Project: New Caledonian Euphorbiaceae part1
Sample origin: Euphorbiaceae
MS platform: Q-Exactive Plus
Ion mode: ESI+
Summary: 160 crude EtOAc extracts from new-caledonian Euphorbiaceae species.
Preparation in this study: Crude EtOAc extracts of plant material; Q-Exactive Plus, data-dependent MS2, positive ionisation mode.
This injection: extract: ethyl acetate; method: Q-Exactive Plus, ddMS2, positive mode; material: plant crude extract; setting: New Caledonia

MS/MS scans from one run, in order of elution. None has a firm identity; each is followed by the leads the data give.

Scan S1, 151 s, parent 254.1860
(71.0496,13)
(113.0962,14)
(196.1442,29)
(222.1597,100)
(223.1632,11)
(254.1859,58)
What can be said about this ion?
Fragments with one fitting formula: 113.0962 C7H13O+, 71.0496 C4H7O+.

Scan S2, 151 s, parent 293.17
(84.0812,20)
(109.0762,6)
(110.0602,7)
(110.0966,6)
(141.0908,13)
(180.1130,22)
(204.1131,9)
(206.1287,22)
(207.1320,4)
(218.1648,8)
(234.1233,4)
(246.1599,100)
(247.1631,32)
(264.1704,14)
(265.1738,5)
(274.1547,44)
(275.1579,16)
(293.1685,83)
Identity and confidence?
Fragments with one fitting formula: 141.0908 C8H13O2+, 110.0966 C7H12N+, 110.0602 C6H8NO+, 109.0762 C6H9N2+, 84.0812 C5H10N+.

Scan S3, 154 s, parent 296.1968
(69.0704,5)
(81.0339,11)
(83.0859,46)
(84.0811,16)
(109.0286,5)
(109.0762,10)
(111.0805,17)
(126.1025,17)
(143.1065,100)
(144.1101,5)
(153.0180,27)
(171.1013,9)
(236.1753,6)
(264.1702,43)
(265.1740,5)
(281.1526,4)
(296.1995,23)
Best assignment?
Fragments with one fitting formula: 143.1065 C8H15O2+, 111.0805 C7H11O+, 109.0762 C6H9N2+, 109.0286 C6H5O2+, 84.0811 C5H10N+, 83.0859 C6H11+, 81.0339 C5H5O+.

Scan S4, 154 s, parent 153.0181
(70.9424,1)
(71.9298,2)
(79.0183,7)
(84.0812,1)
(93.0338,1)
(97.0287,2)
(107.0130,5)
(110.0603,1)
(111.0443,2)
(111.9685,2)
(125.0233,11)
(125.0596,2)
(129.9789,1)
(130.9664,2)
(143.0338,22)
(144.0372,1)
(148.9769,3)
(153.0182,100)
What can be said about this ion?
Fragments with one fitting formula: 125.0233 C6H5O3+, 97.0287 C5H5O2+, 93.0338 C6H5O+, 79.0183 C5H3O+.

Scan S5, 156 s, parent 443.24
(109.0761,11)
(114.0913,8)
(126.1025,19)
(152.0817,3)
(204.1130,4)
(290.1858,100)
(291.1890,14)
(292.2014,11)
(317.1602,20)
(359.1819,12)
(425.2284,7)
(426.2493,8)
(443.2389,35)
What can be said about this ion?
Fragments with one fitting formula: 114.0913 C6H12NO+, 109.0761 C6H9N2+.

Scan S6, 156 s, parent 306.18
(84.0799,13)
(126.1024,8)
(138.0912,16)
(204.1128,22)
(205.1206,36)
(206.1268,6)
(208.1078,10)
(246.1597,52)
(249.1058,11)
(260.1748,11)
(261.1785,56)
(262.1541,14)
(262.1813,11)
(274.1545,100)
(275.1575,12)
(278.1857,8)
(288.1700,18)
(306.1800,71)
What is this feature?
Fragments with one fitting formula: 138.0912 C8H12NO+.

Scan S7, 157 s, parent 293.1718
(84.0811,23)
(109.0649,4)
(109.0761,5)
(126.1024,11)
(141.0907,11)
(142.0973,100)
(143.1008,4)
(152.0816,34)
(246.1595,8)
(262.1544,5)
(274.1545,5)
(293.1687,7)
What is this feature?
Fragments with one fitting formula: 152.0816 C7H10N3O+, 142.0973 C6H12N3O+, 84.0811 C5H10N+.

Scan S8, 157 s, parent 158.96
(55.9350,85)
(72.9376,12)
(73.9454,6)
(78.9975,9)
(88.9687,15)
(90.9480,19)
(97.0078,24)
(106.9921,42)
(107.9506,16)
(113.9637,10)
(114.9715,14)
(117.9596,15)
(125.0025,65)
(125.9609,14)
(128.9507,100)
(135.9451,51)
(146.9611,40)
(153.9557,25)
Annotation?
Likely inorganic or metal-containing ion. Confidence 0.80.

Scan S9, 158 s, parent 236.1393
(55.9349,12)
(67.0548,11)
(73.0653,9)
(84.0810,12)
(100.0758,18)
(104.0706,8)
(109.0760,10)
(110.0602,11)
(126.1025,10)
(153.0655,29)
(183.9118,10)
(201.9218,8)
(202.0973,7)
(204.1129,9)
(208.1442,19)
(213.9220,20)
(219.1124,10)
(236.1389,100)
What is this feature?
Fragments with one fitting formula: 110.0602 C6H8NO+, 109.0760 C6H9N2+, 104.0706 C4H10NO2+, 100.0758 C5H10NO+, 84.0810 C5H10N+, 73.0653 C4H9O+, 67.0548 C5H7+.

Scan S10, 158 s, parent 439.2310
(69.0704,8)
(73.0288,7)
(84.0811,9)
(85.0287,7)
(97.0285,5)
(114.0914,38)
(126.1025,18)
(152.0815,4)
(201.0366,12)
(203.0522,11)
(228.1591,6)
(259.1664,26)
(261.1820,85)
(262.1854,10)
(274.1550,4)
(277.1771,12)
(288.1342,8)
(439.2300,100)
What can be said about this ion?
Fragments with one fitting formula: 152.0815 C7H10N3O+, 114.0914 C6H12NO+, 97.0285 C5H5O2+, 85.0287 C4H5O2+, 84.0811 C5H10N+, 73.0288 C3H5O2+, 69.0704 C5H9+.

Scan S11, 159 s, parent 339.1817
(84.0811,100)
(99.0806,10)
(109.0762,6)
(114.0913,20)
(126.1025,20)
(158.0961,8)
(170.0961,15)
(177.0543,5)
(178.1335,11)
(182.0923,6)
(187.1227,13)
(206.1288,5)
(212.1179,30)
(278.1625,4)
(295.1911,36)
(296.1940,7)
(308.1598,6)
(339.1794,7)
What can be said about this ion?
Fragments with one fitting formula: 170.0961 C12H12N+, 158.0961 C11H12N+, 114.0913 C6H12NO+, 109.0762 C6H9N2+, 99.0806 C6H11O+, 84.0811 C5H10N+.

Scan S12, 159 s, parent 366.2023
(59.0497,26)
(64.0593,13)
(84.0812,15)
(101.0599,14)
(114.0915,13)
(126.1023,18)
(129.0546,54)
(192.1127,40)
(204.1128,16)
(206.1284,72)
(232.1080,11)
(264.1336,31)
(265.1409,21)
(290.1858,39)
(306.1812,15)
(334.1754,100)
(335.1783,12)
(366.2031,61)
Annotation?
Fragments with one fitting formula: 129.0546 C6H9O3+, 114.0915 C6H12NO+, 101.0599 C5H9O2+, 84.0812 C5H10N+, 59.0497 C3H7O+.

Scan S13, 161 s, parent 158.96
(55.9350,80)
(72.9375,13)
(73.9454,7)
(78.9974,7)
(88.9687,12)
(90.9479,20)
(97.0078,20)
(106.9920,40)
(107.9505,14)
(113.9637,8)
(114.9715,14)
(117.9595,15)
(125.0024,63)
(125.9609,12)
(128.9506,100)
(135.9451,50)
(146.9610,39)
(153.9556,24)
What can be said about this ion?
Likely inorganic or metal-containing ion. Confidence 0.80.

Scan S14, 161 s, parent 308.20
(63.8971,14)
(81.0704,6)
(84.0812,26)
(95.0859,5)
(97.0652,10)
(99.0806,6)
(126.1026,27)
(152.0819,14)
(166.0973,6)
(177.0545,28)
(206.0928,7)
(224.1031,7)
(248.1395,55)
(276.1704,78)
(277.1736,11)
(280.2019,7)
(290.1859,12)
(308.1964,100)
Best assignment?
Fragments with one fitting formula: 99.0806 C6H11O+, 97.0652 C6H9O+, 95.0859 C7H11+, 84.0812 C5H10N+, 81.0704 C6H9+.

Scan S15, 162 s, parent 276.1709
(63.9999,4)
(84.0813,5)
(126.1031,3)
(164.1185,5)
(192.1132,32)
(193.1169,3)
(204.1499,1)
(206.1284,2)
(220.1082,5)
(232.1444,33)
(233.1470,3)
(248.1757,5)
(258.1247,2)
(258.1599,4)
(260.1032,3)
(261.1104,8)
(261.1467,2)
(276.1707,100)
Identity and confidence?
Fragments with one fitting formula: 164.1185 C9H14N3+, 84.0813 C5H10N+.

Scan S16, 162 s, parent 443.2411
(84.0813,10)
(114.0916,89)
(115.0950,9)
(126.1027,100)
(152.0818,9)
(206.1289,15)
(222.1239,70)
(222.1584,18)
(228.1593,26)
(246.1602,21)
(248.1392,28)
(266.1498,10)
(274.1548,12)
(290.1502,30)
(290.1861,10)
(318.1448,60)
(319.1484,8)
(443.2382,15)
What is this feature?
Possibly a dimer of the ion at 222.1239. Fragments with one fitting formula: 152.0818 C7H10N3O+, 114.0916 C6H12NO+, 84.0813 C5H10N+.

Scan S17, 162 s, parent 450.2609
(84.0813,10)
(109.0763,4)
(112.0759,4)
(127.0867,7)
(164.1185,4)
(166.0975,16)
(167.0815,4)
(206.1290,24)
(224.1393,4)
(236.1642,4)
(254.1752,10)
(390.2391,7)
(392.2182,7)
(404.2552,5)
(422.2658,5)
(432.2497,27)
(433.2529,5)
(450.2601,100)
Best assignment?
Fragments with one fitting formula: 167.0815 C8H11N2O2+, 166.0975 C8H12N3O+, 164.1185 C9H14N3+, 127.0867 C6H11N2O+, 112.0759 C6H10NO+, 109.0763 C6H9N2+, 84.0813 C5H10N+.

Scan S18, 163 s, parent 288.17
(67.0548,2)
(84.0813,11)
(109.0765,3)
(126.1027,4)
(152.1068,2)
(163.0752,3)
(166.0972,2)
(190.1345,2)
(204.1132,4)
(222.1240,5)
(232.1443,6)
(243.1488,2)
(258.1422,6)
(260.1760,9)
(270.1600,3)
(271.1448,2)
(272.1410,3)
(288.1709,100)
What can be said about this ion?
Fragments with one fitting formula: 166.0972 C8H12N3O+, 109.0765 C6H9N2+, 84.0813 C5H10N+, 67.0548 C5H7+.

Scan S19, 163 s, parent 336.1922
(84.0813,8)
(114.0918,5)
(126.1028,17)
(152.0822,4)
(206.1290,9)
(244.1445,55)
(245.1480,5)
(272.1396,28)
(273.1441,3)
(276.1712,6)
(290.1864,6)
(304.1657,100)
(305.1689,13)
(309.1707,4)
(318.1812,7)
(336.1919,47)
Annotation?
Fragments with one fitting formula: 114.0918 C6H12NO+, 84.0813 C5H10N+.

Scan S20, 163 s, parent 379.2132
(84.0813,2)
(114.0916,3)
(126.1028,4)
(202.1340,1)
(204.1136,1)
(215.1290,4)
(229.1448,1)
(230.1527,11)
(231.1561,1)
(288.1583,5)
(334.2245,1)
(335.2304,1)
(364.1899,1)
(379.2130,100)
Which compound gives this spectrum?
Fragments with one fitting formula: 114.0916 C6H12NO+, 84.0813 C5H10N+.

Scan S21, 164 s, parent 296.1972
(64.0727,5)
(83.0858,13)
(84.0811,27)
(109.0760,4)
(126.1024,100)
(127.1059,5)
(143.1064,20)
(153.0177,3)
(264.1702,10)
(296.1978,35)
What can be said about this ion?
Fragments with one fitting formula: 84.0811 C5H10N+, 83.0858 C6H11+.

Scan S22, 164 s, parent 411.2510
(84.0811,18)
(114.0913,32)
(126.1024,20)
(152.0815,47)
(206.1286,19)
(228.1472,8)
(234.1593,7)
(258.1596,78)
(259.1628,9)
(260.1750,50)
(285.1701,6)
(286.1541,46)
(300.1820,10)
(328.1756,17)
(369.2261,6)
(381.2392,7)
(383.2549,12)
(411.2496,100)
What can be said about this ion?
Fragments with one fitting formula: 152.0815 C7H10N3O+, 114.0913 C6H12NO+, 84.0811 C5H10N+.

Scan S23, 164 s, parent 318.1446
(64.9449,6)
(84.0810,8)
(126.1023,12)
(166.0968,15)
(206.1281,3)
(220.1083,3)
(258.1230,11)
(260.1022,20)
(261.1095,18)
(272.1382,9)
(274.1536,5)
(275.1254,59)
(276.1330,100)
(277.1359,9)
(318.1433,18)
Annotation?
Fragments with one fitting formula: 84.0810 C5H10N+.

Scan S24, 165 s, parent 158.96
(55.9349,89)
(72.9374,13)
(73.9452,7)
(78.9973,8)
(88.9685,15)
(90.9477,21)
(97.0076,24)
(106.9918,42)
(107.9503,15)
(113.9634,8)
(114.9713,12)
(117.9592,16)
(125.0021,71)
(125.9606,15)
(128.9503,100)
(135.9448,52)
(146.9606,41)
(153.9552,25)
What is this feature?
Likely inorganic or metal-containing ion. Confidence 0.80.

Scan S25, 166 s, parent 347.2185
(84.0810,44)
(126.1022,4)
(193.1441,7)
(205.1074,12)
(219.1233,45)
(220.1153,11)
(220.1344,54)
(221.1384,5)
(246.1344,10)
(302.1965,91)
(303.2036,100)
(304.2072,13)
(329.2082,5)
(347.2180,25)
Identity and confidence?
Fragments with one fitting formula: 84.0810 C5H10N+.
